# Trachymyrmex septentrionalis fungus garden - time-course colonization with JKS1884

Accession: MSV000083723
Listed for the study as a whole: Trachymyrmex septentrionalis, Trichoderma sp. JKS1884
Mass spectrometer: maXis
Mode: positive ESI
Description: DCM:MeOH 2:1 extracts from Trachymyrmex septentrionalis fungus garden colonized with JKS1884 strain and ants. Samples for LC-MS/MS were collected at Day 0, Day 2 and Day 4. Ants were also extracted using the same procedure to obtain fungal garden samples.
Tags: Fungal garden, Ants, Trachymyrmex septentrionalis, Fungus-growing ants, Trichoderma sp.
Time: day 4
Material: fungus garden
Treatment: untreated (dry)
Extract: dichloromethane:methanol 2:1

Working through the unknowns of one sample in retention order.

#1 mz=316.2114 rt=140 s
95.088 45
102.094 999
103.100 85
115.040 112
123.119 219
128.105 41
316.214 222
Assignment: Tentative composition C16H30NO5+. This scan alone may not settle the call. Some main peaks are unassigned, so the spectrum may be mixed.

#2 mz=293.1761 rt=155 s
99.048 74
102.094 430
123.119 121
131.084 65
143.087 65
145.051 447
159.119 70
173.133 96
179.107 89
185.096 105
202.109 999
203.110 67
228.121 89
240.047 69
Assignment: Tentative composition C17H25O4+. This scan alone may not settle the call. Some main peaks are unassigned, so the spectrum may be mixed.

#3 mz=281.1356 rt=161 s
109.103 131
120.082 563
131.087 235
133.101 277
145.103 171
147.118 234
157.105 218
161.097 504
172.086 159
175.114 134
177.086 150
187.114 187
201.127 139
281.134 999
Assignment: Low-mass fragments fit 131.087 C10H11+, 109.103 C8H13+. No formula scored well. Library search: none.

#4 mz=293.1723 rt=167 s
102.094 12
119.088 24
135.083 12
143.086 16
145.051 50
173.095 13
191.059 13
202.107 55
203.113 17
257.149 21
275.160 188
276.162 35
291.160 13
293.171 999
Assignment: No formula scored well. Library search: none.

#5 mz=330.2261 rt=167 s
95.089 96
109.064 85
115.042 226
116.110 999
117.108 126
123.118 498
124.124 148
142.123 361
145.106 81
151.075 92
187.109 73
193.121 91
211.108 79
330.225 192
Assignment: The ion is C17H32NO5+. This scan alone may not settle the call.

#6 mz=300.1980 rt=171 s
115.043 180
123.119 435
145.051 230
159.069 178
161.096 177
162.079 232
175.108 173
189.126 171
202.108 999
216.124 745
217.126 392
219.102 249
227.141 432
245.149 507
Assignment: No formula scored well. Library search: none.

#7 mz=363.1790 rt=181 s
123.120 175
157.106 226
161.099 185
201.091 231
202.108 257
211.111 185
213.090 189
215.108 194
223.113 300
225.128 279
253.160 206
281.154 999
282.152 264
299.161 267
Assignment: C20H27O6+; most likely C20H26O6 as [M+H]+. No structure assigned.

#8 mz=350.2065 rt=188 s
123.119 233
143.096 136
145.051 199
157.101 87 C12H13+
159.066 121 C7H11O4+
185.099 101
202.108 999 C9H16NO4+
203.110 178
216.123 323 C10H18NO4+
217.127 99
227.145 110 C16H19O+
245.143 115 C15H19NO2+•
317.174 108 C17H23N3O3+•
350.206 99 C18H28N3O4+ (precursor)
Assignment: Tentative composition C18H28N3O4+. This scan alone may not settle the call.
Possible structures for C18H27N3O4 [M+H]+ (probability): Ala-Phe-Leu, CC(C)CC(NC(=O)C(Cc1ccccc1)NC(=O)C(C)N)C(=O)O (0.09) | Ala-Phe-Ile, CCC(C)C(NC(=O)C(Cc1ccccc1)NC(=O)C(C)N)C(=O)O (0.05) | none of these (0.86)

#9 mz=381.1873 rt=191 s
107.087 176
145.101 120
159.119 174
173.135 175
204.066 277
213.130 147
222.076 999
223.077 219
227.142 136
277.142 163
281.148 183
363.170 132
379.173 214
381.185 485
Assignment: Low-mass fragments fit 145.101 C11H13+. No formula scored well. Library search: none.

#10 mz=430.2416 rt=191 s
99.050 56
102.093 42 C5H12NO+
115.041 89
123.118 85 C9H15+
124.121 44
159.066 141 C7H11O4+ (piece *CCOC(=O)CCC(=O)OC)
176.092 41 C7H14NO4+
216.123 999 C10H18NO4+
217.128 109
242.133 41
430.246 56 C21H36NO8+ (precursor)
Assignment: Likely COC(=O)CCC(=O)OCCN1C(C)(C)CC(OC(=O)CCC(=O)OC)CC1(C)C (C21H35NO8, [M+H]+).
Possible structures for C21H35NO8 [M+H]+ (probability): COC(=O)CCC(=O)OCCN1C(C)(C)CC(OC(=O)CCC(=O)OC)CC1(C)C (0.75) | none of these (0.25)

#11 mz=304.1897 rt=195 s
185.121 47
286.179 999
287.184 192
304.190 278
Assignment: Tentative composition C18H26NO3+. This scan alone may not settle the call.

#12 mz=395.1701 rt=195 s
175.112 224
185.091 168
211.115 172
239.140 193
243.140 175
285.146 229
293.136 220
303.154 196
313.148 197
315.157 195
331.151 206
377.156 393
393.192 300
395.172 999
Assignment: Tentative composition C20H27O8+.

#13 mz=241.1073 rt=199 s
103.058 78
105.073 70
107.089 214
145.081 79
145.100 78
163.119 57
170.071 111 C10H8N3+ (C3H5NO lost)
172.088 807 C10H10N3+ (C3H3NO lost)
181.122 82
185.134 56
198.066 510 C11H8N3O+ (C2H5N lost)
200.082 132 C11H10N3O+ (C2H3N lost)
216.076 999
225.075 77
Assignment: Tentative composition C13H13N4O+.

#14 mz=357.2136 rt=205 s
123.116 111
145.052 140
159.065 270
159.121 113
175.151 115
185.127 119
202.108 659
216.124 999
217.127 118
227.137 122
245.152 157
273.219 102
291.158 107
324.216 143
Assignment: No formula scored well. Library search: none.

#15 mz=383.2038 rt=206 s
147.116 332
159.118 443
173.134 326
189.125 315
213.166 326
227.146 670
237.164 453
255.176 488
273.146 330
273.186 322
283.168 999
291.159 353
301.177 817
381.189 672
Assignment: Tentative composition C20H31O7+. This ion alone may not settle the call.

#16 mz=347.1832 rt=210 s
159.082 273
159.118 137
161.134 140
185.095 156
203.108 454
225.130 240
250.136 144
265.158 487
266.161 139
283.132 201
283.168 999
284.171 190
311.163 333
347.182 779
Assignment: Precursor loses CH2O2 + H2O to 283.168. Low-mass fragments fit 161.134 C12H17+, 159.118 C12H15+. No formula scored well. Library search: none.

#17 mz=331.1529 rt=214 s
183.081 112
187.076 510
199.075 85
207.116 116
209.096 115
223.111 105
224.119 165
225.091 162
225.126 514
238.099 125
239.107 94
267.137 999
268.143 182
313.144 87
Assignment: The ion is C19H23O5+. This scan alone may not settle the call.

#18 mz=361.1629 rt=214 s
159.079 81
185.098 134
195.080 88
203.067 83
209.094 177
217.086 281 C13H13O3+
224.119 231
241.157 84
251.144 416 C18H19O+
252.142 87
255.101 101 C16H15O3+
297.149 999 C19H21O3+ (CH2O2 + H2O lost)
298.150 90
343.158 111 C20H23O5+ (H2O lost)
Assignment: C20H25O6+; most likely C20H24O6 as [M+H]+. No structure assigned. This scan alone may not settle the call.

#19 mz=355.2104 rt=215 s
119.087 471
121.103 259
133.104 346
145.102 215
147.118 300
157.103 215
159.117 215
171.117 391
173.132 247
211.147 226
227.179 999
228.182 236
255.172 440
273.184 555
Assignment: Tentative composition C19H31O6+. This scan alone may not settle the call.

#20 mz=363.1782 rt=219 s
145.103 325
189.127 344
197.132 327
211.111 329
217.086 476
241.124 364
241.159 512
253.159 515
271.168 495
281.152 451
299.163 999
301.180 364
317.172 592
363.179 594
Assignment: Precursor loses CH2O2 + H2O to 299.163. Low-mass fragments fit 145.103 C11H13+. No formula scored well. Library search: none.

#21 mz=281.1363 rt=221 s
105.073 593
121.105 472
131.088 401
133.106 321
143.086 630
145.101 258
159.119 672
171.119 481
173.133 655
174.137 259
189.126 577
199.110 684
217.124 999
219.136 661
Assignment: The ion is C15H21O5+.

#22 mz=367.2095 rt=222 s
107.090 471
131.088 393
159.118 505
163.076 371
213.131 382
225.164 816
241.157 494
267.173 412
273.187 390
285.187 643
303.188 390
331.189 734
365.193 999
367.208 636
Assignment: Precursor loses 2 H2O to 331.189. Low-mass fragments fit 159.118 C12H15+. No formula scored well. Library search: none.

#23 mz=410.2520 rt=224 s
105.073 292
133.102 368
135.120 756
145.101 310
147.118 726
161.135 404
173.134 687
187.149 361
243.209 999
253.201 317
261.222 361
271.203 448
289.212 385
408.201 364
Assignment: Tentative composition C22H36NO6+.

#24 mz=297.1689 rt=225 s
135.117 673 C10H15+
159.119 394
161.133 396 C12H17+
171.117 705 C13H15+
173.133 810 C13H17+
185.132 454 C14H17+
187.148 463
189.128 410 C13H17O+
197.131 783
213.128 595 C15H17O+ (CH8O4 lost)
215.144 748 C15H19O+ (CH6O4 lost)
231.139 490 C15H19O2+ (CH6O3 lost)
233.154 999 C15H21O2+ (CH2O2 + H2O lost)
251.162 398
Assignment: C16H25O5+; most likely C16H24O5 as [M+H]+. No structure assigned. This scan alone may not settle the call.

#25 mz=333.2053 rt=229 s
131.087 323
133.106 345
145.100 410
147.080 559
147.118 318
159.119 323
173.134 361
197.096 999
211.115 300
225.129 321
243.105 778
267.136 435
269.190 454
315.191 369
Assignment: C20H29O4+; most likely C20H28O4 as [M+H]+. No structure assigned.

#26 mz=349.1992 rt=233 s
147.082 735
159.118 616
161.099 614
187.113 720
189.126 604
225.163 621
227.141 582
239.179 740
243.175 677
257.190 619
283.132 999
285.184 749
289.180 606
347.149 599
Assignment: The ion is C20H29O5+. This scan alone may not settle the call.

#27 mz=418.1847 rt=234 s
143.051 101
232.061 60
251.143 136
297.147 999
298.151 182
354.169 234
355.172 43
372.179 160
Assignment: Tentative composition C22H28NO7+. This scan alone may not settle the call.

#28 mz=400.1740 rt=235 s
119.088 96
143.049 301 C10H7O+
171.118 92 C13H15+
173.092 76
223.146 142
232.061 210 C12H10NO4+
251.142 299
297.149 999 C19H21O3+
298.153 286
308.162 75
326.172 88
354.169 346
356.183 70
372.180 97 C21H26NO5+ (CO lost)
Assignment: C22H26NO6+; most likely C22H25NO6 as [M+H]+. No structure assigned. This scan alone may not settle the call.
Possible structures for C22H25NO6 [M+H]+ (probability): Cc1c(CC(=O)NCC(=O)O)c(=O)oc2cc3c(cc12)CCC1(CCCCC1)O3 (0.12) | none of these (0.88)

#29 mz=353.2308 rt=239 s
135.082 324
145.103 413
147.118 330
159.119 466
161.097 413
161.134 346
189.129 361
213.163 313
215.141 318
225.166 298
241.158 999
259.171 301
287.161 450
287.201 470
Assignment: Tentative composition C20H33O5+.
